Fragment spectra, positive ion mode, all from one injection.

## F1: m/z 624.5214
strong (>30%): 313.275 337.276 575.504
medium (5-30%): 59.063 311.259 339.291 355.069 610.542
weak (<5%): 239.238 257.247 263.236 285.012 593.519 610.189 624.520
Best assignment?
The ion is C37H70NO6+. Likely class: Glycerolipids. tR 7.5 min.
Assigned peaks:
m/z 624.520 precursor
m/z 339.291 C21H39O3+
m/z 337.276 C21H37O3+
m/z 313.275 C19H37O3+
m/z 311.259 C19H35O3+

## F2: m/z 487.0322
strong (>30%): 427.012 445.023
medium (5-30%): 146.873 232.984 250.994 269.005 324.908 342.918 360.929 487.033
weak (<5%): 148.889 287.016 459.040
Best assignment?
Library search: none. Ranked ion formulas (unconfirmed): C11H20O19P+, score 0.11. Precursor loses C2H2O to 445.023, C2H4O2 to 427.012. tR 7.8 min.

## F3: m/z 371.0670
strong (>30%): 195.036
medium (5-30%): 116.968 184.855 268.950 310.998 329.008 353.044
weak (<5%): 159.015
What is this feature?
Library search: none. Ranked ion formulas (unconfirmed): C16H14F3N2O3S+, score 0.44. Precursor loses C6H8O6 to 195.036. tR 7.8 min.

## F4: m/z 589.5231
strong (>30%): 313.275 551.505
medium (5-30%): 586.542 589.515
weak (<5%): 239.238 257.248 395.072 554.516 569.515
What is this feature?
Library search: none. Ranked ion formulas (unconfirmed): C38H69O4+, score 0.21. tR 7.9 min.

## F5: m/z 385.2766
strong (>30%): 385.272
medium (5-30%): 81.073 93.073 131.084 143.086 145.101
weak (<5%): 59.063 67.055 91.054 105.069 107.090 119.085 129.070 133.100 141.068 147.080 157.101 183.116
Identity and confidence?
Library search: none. Formula: undetermined. By mass alone: 157.101 C12H13+, 145.101 C11H13+, 143.086 C11H11+, 129.070 C10H9+, 91.054 C7H7+, 67.055 C5H7+. tR 8.4 min.

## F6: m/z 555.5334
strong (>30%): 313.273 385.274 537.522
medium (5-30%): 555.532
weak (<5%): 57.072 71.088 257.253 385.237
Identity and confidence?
The ion is C35H71O4+. This scan alone may not settle the call. Much of the strong signal is not assigned to this ion. tR 8.4 min.

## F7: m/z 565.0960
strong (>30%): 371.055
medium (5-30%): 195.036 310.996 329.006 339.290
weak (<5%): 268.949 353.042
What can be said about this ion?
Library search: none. Ranked ion formulas (unconfirmed): C21H26O16P+, score 0.19. tR 8.4 min.

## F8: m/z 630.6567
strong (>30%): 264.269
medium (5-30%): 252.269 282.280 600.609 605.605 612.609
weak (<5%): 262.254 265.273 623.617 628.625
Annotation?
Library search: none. Ranked ion formulas (unconfirmed): C43H84NO+, score 0.57. Under C43H84NO+: main product ions: 600.609 C41H78NO+, 282.280 C18H36NO+, 264.269 C18H34N+, 252.269 C17H34N+. tR 8.5 min.

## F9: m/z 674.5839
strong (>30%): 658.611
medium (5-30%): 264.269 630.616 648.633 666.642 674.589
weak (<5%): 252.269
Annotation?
Ion formula probably C41H81KNO3+. Another ion of the same compound would help confirm this. Much of the strong signal is not assigned to this ion. tR 8.7 min.

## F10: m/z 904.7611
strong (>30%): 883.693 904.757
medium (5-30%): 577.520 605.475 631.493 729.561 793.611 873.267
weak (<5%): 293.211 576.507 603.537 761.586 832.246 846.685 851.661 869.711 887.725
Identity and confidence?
Ion formula probably C55H102NO8+. This scan alone may not settle the call. tR 9.0 min.

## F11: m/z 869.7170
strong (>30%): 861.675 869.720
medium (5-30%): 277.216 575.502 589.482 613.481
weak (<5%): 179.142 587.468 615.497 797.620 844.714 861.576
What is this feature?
The ion is C55H97O7+. Likely class: Glycerolipids. tR 9.1 min.
Assigned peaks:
m/z 869.720 precursor
m/z 615.497 C39H67O5+
m/z 613.481 C39H65O5+
m/z 589.482 C37H65O5+
m/z 587.468 C37H63O5+
m/z 575.502 C37H67O4+
m/z 277.216 C18H29O2+
m/z 179.142 C12H19O+

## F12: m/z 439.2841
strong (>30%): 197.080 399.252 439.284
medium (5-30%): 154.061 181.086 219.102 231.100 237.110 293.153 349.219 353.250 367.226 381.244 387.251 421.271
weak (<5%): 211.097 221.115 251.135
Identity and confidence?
Ion formula probably C28H39O4+. tR 9.5 min.
Assigned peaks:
m/z 439.284 precursor
m/z 421.271 C28H37O3+
m/z 399.252 C25H35O4+
m/z 387.251 C24H35O4+
m/z 381.244 C25H33O3+
m/z 367.226 C24H31O3+
m/z 293.153 C20H21O2+
m/z 219.102 C13H15O3+
m/z 211.097 C11H15O4+
m/z 197.080 C10H13O4+
m/z 181.086 C10H13O3+

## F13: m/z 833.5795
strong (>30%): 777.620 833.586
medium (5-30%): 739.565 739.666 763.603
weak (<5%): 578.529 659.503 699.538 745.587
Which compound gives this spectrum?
Ion formula probably C47H82N2O8P+. tR 9.5 min.

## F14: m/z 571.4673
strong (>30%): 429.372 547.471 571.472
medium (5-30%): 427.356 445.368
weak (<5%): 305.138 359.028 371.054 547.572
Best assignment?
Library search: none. Ranked ion formulas (unconfirmed): C32H63N2O6+, score 0.41. tR 9.8 min.

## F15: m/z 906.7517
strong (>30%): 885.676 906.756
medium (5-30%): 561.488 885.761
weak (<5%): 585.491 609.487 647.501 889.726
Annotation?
The ion is C58H100NO6+. Much of the strong signal is not assigned to this ion. tR 9.9 min.

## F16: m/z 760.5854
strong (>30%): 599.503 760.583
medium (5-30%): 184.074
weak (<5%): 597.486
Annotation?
Likely formula C42H82NO8P ([M+H]+, ion C42H83NO8P+). tR 10.0 min.
Assigned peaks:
m/z 760.583 precursor
m/z 599.503 C39H67O4+
m/z 184.074 C5H15NO4P+

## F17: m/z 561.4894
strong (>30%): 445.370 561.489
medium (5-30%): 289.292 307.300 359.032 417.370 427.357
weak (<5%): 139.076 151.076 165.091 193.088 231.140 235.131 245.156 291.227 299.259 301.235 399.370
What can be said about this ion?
Ion formula probably C36H65O4+. tR 10.1 min.
Assigned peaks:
m/z 561.489 precursor
m/z 445.370 C29H49O3+
m/z 417.370 C28H49O2+
m/z 307.300 C21H39O+
m/z 165.091 C10H13O2+

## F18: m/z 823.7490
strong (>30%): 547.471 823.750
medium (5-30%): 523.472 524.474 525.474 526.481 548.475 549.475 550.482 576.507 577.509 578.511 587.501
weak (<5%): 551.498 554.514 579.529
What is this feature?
Ion formula probably C50H99N2O6+. tR 10.1 min.
Assigned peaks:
m/z 823.750 precursor
m/z 587.501 C33H67N2O6+
m/z 578.511 C36H68NO4+
m/z 577.509 C36H67NO4+•
m/z 550.482 C34H64NO4+
m/z 547.471 C30H63N2O6+
m/z 526.481 C32H64NO4+
m/z 523.472 C33H63O4+

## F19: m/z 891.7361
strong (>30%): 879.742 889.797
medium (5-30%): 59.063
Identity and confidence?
Ion formula probably C56H100NaO6+. Another ion of the same compound would help confirm this. tR 10.4 min.

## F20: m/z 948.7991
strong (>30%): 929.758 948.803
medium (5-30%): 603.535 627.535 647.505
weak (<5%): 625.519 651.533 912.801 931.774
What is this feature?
The ion is C61H106NO6+. Much of the strong signal is not assigned to this ion. tR 10.4 min.

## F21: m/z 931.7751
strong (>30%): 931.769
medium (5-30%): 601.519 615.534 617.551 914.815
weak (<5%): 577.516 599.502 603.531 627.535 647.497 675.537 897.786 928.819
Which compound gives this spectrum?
The ion is C59H104NaO6+. Likely class: Glycerolipids. Another ion of the same compound would help confirm this. tR 10.5 min.
Assigned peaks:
m/z 931.769 precursor
m/z 675.537 C43H72NaO4+
m/z 647.497 C41H68NaO4+

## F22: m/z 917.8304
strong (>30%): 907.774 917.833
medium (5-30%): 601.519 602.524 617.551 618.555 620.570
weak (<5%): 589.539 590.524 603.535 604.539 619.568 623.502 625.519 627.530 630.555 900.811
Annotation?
Ion formula probably C58H110NO6+. What was isolated is the M+1 isotope of that ion. tR 10.7 min.

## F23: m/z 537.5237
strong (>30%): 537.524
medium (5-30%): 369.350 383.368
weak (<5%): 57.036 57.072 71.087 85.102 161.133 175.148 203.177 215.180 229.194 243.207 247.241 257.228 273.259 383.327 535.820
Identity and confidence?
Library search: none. Ranked ion formulas (unconfirmed): C35H69O3+, score 0.25. By mass alone: 161.133 C12H17+, 85.102 C6H13+, 71.087 C5H11+. tR 10.7 min.

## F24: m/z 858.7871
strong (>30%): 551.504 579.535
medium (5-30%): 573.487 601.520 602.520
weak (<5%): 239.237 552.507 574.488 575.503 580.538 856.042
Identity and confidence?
Ion formula probably C53H105NNaO5+. Another ion of the same compound would help confirm this. tR 10.7 min.
Assigned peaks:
m/z 601.520 C37H70NaO4+
m/z 573.487 C35H66NaO4+

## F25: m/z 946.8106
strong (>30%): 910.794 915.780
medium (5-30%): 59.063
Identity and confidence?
Ion formula probably C56H109NNaO8+. Another ion of the same compound would help confirm this. tR 10.7 min.

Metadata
Organism: Rattus norvegicus
Preparation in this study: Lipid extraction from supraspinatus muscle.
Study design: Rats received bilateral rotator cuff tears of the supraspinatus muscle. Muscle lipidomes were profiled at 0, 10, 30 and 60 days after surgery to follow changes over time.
Time: 10 days after surgery
Material: supraspinatus muscle
Setting: right shoulder
Health: rotator cuff tear
Dataset: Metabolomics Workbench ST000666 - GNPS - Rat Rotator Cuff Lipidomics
